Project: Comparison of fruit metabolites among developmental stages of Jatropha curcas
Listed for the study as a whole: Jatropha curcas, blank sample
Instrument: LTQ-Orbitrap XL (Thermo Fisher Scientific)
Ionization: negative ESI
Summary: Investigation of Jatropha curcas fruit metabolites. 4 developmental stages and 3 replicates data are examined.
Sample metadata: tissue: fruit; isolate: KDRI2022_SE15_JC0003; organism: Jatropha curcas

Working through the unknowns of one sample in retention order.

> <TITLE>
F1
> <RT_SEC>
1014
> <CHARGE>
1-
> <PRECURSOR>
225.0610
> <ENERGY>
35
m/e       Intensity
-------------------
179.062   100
Ion formula probably C7H13O8-. A better scan would help confirm this. Some main peaks are unassigned, so the spectrum may be mixed.

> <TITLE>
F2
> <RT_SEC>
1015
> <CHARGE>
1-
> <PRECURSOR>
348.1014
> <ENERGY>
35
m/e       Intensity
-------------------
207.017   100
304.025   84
Tentatively Ampicillin, CC1(C)SC2C(NC(=O)C(N)c3ccccc3)C(=O)N2C1C(=O)O or a related isomer (C16H19N3O4S, [M-H]-). A better scan would help confirm this. Estimated probability 0.56.
Ranked candidates for C16H19N3O4S [M-H]-: Ampicillin, CC1(C)SC2C(NC(=O)C(N)c3ccccc3)C(=O)N2C1C(=O)O, p=0.56; CC1(C)SC2CN(NC(=O)Cc3ccccc3)C(=O)N2C1C(=O)O, p=0.06; Penicillin T, CC1(C)SC2C(NC(=O)Cc3ccc(N)cc3)C(=O)N2C1C(=O)O, p=0.06; cephradine, CC1=C(C(=O)O)N2C(=O)C(NC(=O)C(N)C3=CCC=CC3)C2SC1, p=0.04; other, p=0.28

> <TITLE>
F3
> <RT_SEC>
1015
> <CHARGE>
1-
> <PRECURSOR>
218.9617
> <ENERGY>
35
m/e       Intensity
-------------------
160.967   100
Ion formula C8H5Cl2O3-; adduct and structure open. A better scan would help confirm this. Some main peaks are unassigned, so the spectrum may be mixed.

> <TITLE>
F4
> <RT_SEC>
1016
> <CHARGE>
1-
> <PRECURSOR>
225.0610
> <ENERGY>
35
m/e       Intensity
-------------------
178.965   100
Ion formula probably C7H13O8-. A better scan would help confirm this. Some main peaks are unassigned, so the spectrum may be mixed.

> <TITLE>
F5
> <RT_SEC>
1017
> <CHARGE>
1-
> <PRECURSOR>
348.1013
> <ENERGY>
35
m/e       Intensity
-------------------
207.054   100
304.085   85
Tentatively Ampicillin, CC1(C)SC2C(NC(=O)C(N)c3ccccc3)C(=O)N2C1C(=O)O or a related isomer (C16H19N3O4S, [M-H]-). A better scan would help confirm this. Estimated probability 0.56.
Ranked candidates for C16H19N3O4S [M-H]-: Ampicillin, CC1(C)SC2C(NC(=O)C(N)c3ccccc3)C(=O)N2C1C(=O)O, p=0.56; CC1(C)SC2CN(NC(=O)Cc3ccccc3)C(=O)N2C1C(=O)O, p=0.06; Penicillin T, CC1(C)SC2C(NC(=O)Cc3ccc(N)cc3)C(=O)N2C1C(=O)O, p=0.06; cephradine, CC1=C(C(=O)O)N2C(=O)C(NC(=O)C(N)C3=CCC=CC3)C2SC1, p=0.04; other, p=0.28

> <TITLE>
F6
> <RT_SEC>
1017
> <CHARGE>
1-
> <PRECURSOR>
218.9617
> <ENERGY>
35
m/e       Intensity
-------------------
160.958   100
Tentatively 2,4-Dichlorophenoxyacetic acid, O=C(O)COc1ccc(Cl)cc1Cl or a related isomer (C8H6Cl2O3, [M-H]-). Class: Benzene and substituted derivatives. Estimated probability 0.57.
Annotated peaks: 160.958 C6H3Cl2O- loss of C2H2O2
Ranked candidates for C8H6Cl2O3 [M-H]-: 2,4-Dichlorophenoxyacetic acid, O=C(O)COc1ccc(Cl)cc1Cl, p=0.47; 3,4-dichlorophenoxyacetic acid, O=C(O)COc1ccc(Cl)c(Cl)c1, p=0.04; other, p=0.49

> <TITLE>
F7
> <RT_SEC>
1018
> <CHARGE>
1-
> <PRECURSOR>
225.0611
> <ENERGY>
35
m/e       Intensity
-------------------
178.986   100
Ion formula probably C7H13O8-. A better scan would help confirm this. Some main peaks are unassigned, so the spectrum may be mixed.

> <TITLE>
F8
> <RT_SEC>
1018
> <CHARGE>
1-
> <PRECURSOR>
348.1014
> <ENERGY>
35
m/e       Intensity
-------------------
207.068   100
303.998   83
Tentatively Ampicillin, CC1(C)SC2C(NC(=O)C(N)c3ccccc3)C(=O)N2C1C(=O)O or a related isomer (C16H19N3O4S, [M-H]-). A better scan would help confirm this. Estimated probability 0.56.
Ranked candidates for C16H19N3O4S [M-H]-: Ampicillin, CC1(C)SC2C(NC(=O)C(N)c3ccccc3)C(=O)N2C1C(=O)O, p=0.56; CC1(C)SC2CN(NC(=O)Cc3ccccc3)C(=O)N2C1C(=O)O, p=0.06; Penicillin T, CC1(C)SC2C(NC(=O)Cc3ccc(N)cc3)C(=O)N2C1C(=O)O, p=0.06; cephradine, CC1=C(C(=O)O)N2C(=O)C(NC(=O)C(N)C3=CCC=CC3)C2SC1, p=0.04; other, p=0.28
